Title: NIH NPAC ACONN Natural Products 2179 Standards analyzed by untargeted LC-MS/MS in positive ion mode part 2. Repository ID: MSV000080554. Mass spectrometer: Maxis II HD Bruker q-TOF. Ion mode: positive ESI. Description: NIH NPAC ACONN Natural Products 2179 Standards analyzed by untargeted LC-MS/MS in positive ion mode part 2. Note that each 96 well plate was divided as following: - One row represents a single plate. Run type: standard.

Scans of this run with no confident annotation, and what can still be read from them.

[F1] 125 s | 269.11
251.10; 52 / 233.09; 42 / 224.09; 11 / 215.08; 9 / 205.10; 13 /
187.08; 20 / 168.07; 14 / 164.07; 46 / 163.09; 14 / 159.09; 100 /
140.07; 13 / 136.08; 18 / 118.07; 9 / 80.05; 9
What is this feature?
Best ion formula, uncertain: C15H18NaO3+. Another ion of the same compound would help confirm this.

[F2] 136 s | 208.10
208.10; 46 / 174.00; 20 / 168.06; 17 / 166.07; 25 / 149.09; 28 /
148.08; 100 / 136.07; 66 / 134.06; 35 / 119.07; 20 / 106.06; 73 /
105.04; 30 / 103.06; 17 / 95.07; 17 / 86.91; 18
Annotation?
Likely formula C11H13NO3 ([M+H]+, ion C11H14NO3+). Estimated probability 0.70.

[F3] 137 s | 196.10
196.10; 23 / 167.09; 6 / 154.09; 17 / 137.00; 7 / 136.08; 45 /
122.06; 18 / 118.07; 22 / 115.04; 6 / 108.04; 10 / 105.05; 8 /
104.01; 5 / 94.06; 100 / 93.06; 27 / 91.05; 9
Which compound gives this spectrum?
Best ion formula, uncertain: C10H14NO3+. Estimated probability 0.85.

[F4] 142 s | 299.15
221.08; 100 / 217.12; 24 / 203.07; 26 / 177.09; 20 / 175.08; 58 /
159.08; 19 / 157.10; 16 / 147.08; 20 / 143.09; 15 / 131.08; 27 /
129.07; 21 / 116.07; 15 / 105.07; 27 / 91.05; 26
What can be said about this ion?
[M+H]+ of C15H22O6; a weak lead is Hydroheptilidic-acid, CC(C)C1CCC2(O)COC(=O)C2C1C=C(CO)C(=O)O or something close to it. Likely class: Prenol lipids. Estimated probability 0.55.
Candidates for C15H22O6 [M+H]+, with the chance of each: Hydroheptilidic-acid, CC(C)C1CCC2(O)COC(=O)C2C1C=C(CO)C(=O)O, p=0.35; CC(C)C1CCC(O)(CO)C2C(=O)OCC(C(=O)O)=CC12, p=0.11; C=C(C(=O)O)C(O)C1C(C(C)C)CCC2(O)COC(=O)C12, p=0.04; something else, p=0.50

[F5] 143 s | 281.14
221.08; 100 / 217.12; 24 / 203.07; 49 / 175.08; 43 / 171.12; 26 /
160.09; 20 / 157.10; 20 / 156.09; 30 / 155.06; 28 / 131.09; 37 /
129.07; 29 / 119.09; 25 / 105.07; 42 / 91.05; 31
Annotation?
Composition C15H21O5+; not identified further. Estimated probability 0.99.
Candidates, with the chance of each: Hydroheptilidic-acid, CC(C)C1CCC2(O)COC(=O)C2C1C=C(CO)C(=O)O as [M+H-H2O]+, p=0.30; Koningic acid, CC(C)C1CCC2(CO2)C2C(=O)OCC(C(=O)O)=CC12 as [M+H]+, p=0.07; CC(C)C1CCC2=C(C(=O)OC2)C1C=C(CO)C(=O)O as [M+H]+, p=0.04; something else, p=0.59

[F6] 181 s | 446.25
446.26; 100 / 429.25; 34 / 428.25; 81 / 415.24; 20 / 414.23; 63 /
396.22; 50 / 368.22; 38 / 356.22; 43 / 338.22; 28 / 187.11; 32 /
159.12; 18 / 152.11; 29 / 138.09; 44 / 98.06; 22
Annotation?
Best ion formula, uncertain: C25H36NO6+. Estimated probability 0.66.

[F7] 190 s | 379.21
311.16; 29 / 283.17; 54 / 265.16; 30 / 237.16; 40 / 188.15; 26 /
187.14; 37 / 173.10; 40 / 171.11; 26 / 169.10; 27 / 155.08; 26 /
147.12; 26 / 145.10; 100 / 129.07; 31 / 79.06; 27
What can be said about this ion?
Best ion formula, uncertain: C21H31O6+.

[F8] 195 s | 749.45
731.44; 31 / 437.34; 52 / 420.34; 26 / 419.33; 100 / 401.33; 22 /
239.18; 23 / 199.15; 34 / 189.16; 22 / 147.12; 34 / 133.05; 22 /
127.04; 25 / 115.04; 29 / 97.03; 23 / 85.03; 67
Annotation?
Best ion formula, uncertain: C41H65O12+. Estimated probability 0.80.
